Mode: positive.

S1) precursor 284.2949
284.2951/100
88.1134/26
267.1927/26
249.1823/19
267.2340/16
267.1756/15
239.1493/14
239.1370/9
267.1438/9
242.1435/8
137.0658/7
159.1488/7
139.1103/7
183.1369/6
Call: Ion formula probably C18H38NO+. tR 3.4 min.

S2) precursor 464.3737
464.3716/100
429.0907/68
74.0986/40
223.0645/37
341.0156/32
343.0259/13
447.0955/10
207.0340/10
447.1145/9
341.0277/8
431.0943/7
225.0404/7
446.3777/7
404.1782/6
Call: Likely siloxane background ion. tR 3.3 min.

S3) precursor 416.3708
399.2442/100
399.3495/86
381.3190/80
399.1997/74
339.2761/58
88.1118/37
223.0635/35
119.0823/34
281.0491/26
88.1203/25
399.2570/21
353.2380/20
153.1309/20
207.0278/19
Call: Ion formula probably C24H50NO4+. This spectrum alone may not be enough to confirm it. Some main peaks are unassigned, so the spectrum may be mixed. tR 3.3 min.

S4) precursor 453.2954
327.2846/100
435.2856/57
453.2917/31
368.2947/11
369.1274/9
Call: Ion formula probably C24H46KO5+. This ion alone may not settle the call. tR 3.1 min.

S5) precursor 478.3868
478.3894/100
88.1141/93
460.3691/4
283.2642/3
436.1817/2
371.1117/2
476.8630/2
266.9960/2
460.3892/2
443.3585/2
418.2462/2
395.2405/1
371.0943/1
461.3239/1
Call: Ion formula probably C29H52NO4+. This scan alone may not settle the call. tR 3.3 min.

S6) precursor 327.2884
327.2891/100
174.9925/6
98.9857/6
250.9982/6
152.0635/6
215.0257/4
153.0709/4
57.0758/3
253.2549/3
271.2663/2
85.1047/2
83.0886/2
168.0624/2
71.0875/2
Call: Ion formula probably C20H39O3+. This ion alone may not settle the call. tR 3.1 min.

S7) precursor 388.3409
309.2807/100 <C20H37O2+ (loss of C2H9NO2)>
371.3168/84 <C22H43O4+ (loss of NH3)>
371.2256/57
265.2537/32
129.0543/27 <C6H9O3+>
133.0836/21
388.3416/16 <C22H46NO4+ precursor>
259.1919/16 <C14H27O4+>
135.1172/13 <C10H15+>
241.1923/10
371.2820/9
173.1283/6
155.1425/6 <C10H19O+>
328.1369/6
Call: Tentatively 2-(2-hydroxyethoxy)ethyl (Z)-octadec-9-enoate, CCCCCCCCC=CCCCCCCCC(=O)OCCOCCO or a related isomer (C22H42O4, [M+NH4]+). tR 3.3 min.
Ranked candidates for C22H42O4 [M+NH4]+: 0.55 2-(2-hydroxyethoxy)ethyl (Z)-octadec-9-enoate, CCCCCCCCC=CCCCCCCCC(=O)OCCOCCO | 0.45 not listed

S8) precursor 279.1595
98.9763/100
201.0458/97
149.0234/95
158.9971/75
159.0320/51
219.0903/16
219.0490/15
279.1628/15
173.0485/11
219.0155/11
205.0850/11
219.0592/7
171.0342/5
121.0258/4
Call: Ion formula probably C16H23O4+. Possibly formed in the source. tR 3.3 min.

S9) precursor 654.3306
637.3046/100 <C33H51O8P2+ (loss of NH3)>
654.3297/26 <C33H54NO8P2+ precursor>
581.2401/11 <C29H43O8P2+ (loss of C4H11N)>
525.1849/4
393.0845/3
337.0184/2
Call: Ion formula probably C33H54NO8P2+. This spectrum alone may not be enough to confirm it. tR 3.4 min.
Ranked candidates for C33H50O8P2 [M+NH4]+: 0.25 CC(C)(C)c1ccc(OP2(=O)OCC3(CO2)COP(=O)(Oc2ccc(C(C)(C)C)cc2C(C)(C)C)OC3)c(C(C)(C)C)c1 | 0.75 not listed

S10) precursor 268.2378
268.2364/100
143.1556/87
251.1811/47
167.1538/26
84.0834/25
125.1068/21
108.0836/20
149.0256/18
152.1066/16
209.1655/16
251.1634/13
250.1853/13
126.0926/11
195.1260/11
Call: Losses from the precursor: C3H9N to 209.1655. Low-mass fragments fit 143.1556 C8H19N2+, 126.0926 C7H12NO+. No formula scored well. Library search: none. tR 3.3 min.

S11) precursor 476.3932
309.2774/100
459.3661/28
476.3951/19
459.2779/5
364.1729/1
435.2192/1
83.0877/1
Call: Ion formula C26H54NO6+; adduct and structure open. This scan alone may not settle the call. Some main peaks are unassigned, so the spectrum may be mixed. tR 3.1 min.

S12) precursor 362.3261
327.2897/100 <C20H39O3+ (loss of H2O + NH3)>
345.3000/58 <C20H41O4+ (loss of NH3)>
253.2530/20 <C17H33O+>
362.3260/14 <C20H44NO4+ precursor>
271.2628/5 <C17H35O2+ (loss of C3H9NO2)>
283.2637/3
71.0877/3
57.0730/3
95.0865/3
109.1013/3
123.1178/2
81.0729/2
85.1016/2
235.2413/2
Call: Likely the lipid MG 17:0 (C20H40O4, [M+NH4]+). tR 3.0 min.

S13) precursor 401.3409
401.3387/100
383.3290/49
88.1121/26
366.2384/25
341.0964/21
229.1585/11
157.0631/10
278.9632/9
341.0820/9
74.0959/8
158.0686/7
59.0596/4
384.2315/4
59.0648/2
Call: Ion formula probably C27H45O2+. tR 3.4 min.

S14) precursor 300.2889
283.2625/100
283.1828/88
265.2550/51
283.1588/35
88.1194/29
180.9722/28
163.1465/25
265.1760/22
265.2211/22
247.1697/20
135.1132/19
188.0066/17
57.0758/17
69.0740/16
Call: Ion formula C18H38NO2+; adduct and structure open. Some main peaks are unassigned, so the spectrum may be mixed. tR 3.3 min.

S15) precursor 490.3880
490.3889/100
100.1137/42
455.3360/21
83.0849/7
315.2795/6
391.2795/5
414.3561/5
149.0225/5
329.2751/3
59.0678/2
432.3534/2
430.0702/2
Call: Ion formula C30H52NO4+; adduct and structure open. This scan alone may not settle the call. tR 3.4 min.

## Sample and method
Organism: Homo sapiens
Run details: dose: 1 uM; method: positive ion mode; material: white adipose tissue; time: 7 days
Title: Metabolomics Workbench ST000675 - GNPS - Effects of rosiglitazone treatment on lipid composition
Tags: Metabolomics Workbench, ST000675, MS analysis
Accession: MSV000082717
